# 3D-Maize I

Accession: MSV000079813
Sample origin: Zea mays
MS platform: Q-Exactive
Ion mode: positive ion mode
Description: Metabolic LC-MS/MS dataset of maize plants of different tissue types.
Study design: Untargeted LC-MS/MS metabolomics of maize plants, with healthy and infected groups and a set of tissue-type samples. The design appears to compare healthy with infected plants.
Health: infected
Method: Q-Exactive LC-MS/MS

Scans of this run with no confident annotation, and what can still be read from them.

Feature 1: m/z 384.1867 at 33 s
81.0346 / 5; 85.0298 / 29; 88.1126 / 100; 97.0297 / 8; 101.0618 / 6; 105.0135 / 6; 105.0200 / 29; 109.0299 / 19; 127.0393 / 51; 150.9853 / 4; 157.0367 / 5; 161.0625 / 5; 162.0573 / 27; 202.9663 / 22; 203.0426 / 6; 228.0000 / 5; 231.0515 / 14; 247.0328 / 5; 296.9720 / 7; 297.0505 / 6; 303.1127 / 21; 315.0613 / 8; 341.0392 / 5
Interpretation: Tentative composition C15H30NO10+. A better scan would help confirm this.

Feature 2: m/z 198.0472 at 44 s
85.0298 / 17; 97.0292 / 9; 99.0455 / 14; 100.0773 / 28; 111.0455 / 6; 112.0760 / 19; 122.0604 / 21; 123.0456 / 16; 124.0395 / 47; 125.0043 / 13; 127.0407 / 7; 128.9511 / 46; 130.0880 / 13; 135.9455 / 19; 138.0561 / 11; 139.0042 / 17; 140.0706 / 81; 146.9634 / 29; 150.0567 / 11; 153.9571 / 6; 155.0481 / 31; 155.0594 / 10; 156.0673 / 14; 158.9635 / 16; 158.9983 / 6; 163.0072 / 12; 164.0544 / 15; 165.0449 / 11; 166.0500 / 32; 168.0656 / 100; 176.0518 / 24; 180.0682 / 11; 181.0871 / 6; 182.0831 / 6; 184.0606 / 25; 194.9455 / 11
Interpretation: Fragments with one fitting formula: 124.0395 C6H6NO2+, 122.0604 C7H8NO+. No formula scored well. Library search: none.

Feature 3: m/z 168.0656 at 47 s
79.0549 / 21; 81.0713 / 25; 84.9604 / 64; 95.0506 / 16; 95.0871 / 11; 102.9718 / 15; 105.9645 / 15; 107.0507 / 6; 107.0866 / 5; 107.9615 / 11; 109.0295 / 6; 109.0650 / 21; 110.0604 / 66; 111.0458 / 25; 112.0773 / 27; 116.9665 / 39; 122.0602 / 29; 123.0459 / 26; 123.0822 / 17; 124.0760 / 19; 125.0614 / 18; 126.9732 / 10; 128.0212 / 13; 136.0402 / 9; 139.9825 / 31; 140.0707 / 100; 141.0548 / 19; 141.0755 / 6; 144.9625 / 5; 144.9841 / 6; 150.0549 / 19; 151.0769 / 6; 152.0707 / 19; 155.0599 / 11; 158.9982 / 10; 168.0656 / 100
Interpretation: Composition C8H10NO3+; not identified further.

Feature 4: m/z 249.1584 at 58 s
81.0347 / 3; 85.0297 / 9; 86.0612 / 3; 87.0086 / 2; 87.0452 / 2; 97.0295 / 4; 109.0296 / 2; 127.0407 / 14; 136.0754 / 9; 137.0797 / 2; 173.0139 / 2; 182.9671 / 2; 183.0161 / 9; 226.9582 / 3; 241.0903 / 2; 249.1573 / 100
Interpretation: Tentative composition C12H22N2NaO2+. A better scan would help confirm this.

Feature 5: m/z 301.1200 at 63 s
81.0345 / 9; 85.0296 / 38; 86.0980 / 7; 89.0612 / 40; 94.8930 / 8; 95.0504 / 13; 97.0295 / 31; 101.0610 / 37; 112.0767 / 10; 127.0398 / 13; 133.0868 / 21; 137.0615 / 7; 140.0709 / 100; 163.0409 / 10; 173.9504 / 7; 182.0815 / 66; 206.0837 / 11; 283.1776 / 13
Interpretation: Fragments with one fitting formula: 140.0709 C7H10NO2+, 133.0868 C6H13O3+, 127.0398 C6H7O3+, 112.0767 C6H10NO+. Possible markers: 133.0868 (polyethylene glycol unit). No formula scored well. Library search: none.

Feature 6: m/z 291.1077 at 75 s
81.0340 / 54 C5H5O+; 84.0457 / 5; 85.0291 / 36 C4H5O2+; 87.0091 / 21; 87.0453 / 5; 97.0295 / 4; 99.0456 / 19; 105.0197 / 5; 109.0287 / 46 C6H5O2+; 127.0391 / 100 C6H7O3+; 128.0435 / 4; 129.0195 / 5 C5H5O4+; 145.0513 / 5; 172.0980 / 3; 173.8067 / 3; 213.0419 / 4; 220.1404 / 3; 231.0520 / 6; 259.1186 / 4
Interpretation: Tentative composition C12H19O8+. This spectrum alone may not be enough to confirm it.
Ranked candidates for C12H20O9 [M+H-H2O]+: CC(C)OC1OC(COC(=O)CC(=O)O)C(O)C(O)C1O (in silico) 0.11; none of these 0.89

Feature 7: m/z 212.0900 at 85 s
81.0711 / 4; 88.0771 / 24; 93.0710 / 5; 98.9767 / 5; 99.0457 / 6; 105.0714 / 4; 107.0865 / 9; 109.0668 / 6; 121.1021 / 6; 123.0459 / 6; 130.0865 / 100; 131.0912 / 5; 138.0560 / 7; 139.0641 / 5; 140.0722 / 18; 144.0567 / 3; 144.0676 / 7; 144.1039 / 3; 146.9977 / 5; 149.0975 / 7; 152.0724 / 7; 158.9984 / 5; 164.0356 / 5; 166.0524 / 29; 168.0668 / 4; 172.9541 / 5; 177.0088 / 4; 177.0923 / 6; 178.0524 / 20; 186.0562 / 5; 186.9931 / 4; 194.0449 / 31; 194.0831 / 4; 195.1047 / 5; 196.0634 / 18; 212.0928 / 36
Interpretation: Tentative composition C8H15NNaO4+.

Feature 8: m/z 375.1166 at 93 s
85.0294 / 9 C4H5O2+; 87.0452 / 3; 97.0297 / 4; 102.0925 / 6 C5H12NO+; 127.0401 / 6 C6H7O3+; 147.0461 / 26; 150.0570 / 11; 163.0409 / 7; 166.0878 / 4; 169.0282 / 14; 178.0499 / 100 C9H8NO3+; 179.0560 / 11; 196.0636 / 22 C12H8N2O+•; 212.0947 / 12 C13H12N2O+•; 213.0782 / 3; 213.1135 / 9 C11H17O4+; 231.0111 / 42; 297.7094 / 3; 313.1169 / 37 C15H18N2NaO4+; 314.1236 / 4; 357.1057 / 60 C16H18N2NaO6+; 358.1123 / 12 C16H19N2NaO6+•; 358.3445 / 3
Interpretation: Likely formula C16H20N2O7 ([M+Na]+, ion C16H20N2NaO7+). This ion alone may not settle the call.

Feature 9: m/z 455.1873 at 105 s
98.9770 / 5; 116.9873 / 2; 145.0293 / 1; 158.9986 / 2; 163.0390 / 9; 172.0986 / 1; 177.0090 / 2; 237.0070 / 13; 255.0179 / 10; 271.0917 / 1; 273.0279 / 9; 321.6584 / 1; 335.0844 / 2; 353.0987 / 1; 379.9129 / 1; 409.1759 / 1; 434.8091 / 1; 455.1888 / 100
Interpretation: Tentative composition C20H32NaO10+. This ion alone may not settle the call.

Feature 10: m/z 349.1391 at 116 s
185.0440 / 11 C8H9O5+; 189.0538 / 14; 206.8420 / 8; 239.0840 / 9; 243.1152 / 12; 255.1375 / 8; 257.0928 / 10 C14H13N2O3+; 259.1108 / 10; 263.1045 / 15; 271.1117 / 41; 274.1093 / 25; 288.1226 / 100 C16H18NO4+; 289.1287 / 23; 299.1081 / 48; 303.1374 / 9; 303.8942 / 7; 317.1166 / 10; 331.1287 / 65 C17H19N2O5+; 332.1364 / 14 C17H20N2O5+•; 333.1139 / 10; 349.1417 / 31 precursor
Interpretation: Tentative composition C17H21N2O6+.

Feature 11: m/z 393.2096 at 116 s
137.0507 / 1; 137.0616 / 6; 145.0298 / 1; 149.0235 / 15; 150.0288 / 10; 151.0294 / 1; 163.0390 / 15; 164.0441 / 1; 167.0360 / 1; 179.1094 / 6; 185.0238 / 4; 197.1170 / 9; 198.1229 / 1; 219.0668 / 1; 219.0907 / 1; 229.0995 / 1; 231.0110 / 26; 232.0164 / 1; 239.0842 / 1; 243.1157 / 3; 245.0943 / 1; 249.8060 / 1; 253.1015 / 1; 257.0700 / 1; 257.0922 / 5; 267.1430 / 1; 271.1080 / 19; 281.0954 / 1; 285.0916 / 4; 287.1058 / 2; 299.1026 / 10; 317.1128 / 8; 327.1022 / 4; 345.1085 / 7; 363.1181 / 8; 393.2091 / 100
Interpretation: Tentative composition C16H34NaO9+. This ion alone may not settle the call.

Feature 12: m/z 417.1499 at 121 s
81.0349 / 21; 81.0713 / 22; 85.0290 / 66 C4H5O2+; 87.0455 / 19; 89.0602 / 100 C4H9O2+; 97.0297 / 13; 99.0455 / 14; 105.0196 / 13; 109.0287 / 38 C6H5O2+; 127.0406 / 88; 133.0861 / 85 C6H13O3+; 145.0511 / 15; 147.0461 / 26; 152.0706 / 36 C8H10NO2+; 159.0305 / 7; 163.0407 / 12; 166.0883 / 20; 177.1122 / 27 C8H17O4+; 182.0841 / 16 C12H10N2+•; 189.0422 / 21 C10H7NO3+•; 194.0842 / 67 C13H10N2+•; 195.0863 / 13; 195.1044 / 27 C14H13N+•; 208.0632 / 7; 216.1257 / 14 C13H16N2O+•; 218.0811 / 24 C12H12NO3+; 231.0123 / 9; 231.0536 / 17; 239.1304 / 13 C16H17NO+•; 260.0914 / 54 C14H14NO4+; 261.0977 / 7; 371.2280 / 38; 372.2386 / 20; 382.1122 / 24 C17H20NO9+; 385.1078 / 19; 400.1252 / 9 C17H22NO10+
Interpretation: Likely formula C17H21NO10 ([M+NH4]+, ion C17H25N2O10+).
Ranked candidates for C17H21NO10 [M+NH4]+: O=C(O)CC(=O)OCC1OC(N2C(=O)C3CC=CCC3C2=O)C(O)C(O)C1O (in silico) 0.12; none of these 0.88

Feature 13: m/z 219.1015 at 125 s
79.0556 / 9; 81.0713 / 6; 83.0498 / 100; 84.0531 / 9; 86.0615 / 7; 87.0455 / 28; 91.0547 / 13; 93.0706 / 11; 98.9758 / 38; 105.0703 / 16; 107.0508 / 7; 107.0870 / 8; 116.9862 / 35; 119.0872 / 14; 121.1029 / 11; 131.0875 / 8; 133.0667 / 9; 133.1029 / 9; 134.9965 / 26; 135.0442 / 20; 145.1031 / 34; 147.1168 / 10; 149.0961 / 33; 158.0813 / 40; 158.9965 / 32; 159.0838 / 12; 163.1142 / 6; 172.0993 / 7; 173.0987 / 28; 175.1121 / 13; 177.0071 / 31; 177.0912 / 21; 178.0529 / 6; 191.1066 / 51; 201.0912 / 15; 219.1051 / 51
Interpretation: Mass differences fit H2O to 201.0912, CO to 191.1066, C2H2O to 177.0912, CO2 to 175.1121. Fragments with one fitting formula: 147.1168 C11H15+, 105.0703 C8H9+, 93.0706 C7H9+, 91.0547 C7H7+, 83.0498 C5H7O+. No formula scored well. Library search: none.

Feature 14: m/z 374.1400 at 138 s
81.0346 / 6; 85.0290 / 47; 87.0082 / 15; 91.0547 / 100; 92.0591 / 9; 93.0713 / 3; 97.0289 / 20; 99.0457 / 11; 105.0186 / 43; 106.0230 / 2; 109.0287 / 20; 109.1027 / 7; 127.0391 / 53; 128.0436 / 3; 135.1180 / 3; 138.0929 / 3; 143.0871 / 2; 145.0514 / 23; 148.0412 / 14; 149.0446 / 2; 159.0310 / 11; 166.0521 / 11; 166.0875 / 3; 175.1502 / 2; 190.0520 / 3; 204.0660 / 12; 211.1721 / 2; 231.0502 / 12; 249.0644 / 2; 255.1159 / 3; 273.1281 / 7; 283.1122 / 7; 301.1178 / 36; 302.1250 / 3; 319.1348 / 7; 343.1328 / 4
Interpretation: Fragments with one fitting formula: 127.0391 C6H7O3+, 109.0287 C6H5O2+, 105.0186 C3H5O4+, 97.0289 C5H5O2+, 91.0547 C7H7+, 87.0082 C3H3O3+, 85.0290 C4H5O2+. Possible markers: 91.0547 (benzyl or tropylium). No formula scored well. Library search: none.

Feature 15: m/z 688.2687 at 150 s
124.0774 / 11; 136.0777 / 7; 138.0914 / 15 C8H12NO+; 166.0863 / 53 C9H12NO2+; 167.0914 / 6; 168.0671 / 6; 190.0528 / 18; 204.0655 / 23 C11H10NO3+; 206.0844 / 8; 246.0224 / 6; 274.0550 / 11 C10H12NO8+; 287.1063 / 3; 297.1238 / 12 C17H17N2O3+; 307.1113 / 3; 323.1084 / 7; 325.0827 / 5 C17H13N2O5+; 325.1179 / 100 C18H17N2O4+; 326.1207 / 21; 329.1126 / 28 C17H17N2O5+; 330.1198 / 3; 337.0977 / 5; 341.1139 / 19 C18H17N2O5+; 342.1202 / 4; 343.1352 / 23; 350.0400 / 3; 437.1809 / 23 C22H29O9+; 438.1893 / 6; 439.1947 / 18 C17H31N2O11+; 448.1920 / 3; 452.1877 / 6 C17H30N3O11+; 476.1840 / 12; 477.1968 / 3; 494.1920 / 95 C26H28N3O7+; 495.1959 / 37; 508.2201 / 6 C25H34NO10+; 526.2281 / 8 C25H36NO11+
Interpretation: Tentative composition C33H42N3O13+.

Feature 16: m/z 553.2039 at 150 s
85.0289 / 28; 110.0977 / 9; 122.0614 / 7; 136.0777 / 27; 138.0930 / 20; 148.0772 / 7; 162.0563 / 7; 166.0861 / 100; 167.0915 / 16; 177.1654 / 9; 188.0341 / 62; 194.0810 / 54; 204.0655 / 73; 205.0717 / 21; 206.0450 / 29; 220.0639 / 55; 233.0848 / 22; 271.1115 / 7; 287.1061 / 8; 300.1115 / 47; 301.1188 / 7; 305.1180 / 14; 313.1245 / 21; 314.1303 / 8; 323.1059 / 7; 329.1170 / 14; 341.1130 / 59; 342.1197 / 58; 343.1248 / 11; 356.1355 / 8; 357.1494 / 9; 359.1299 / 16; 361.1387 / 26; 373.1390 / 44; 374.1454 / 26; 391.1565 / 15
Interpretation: Mass differences fit C6H12O6 to 373.1390. Fragments with one fitting formula: 85.0289 C4H5O2+. Tentative formulas, best first: C25H33N2O12+, score 0.13. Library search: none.
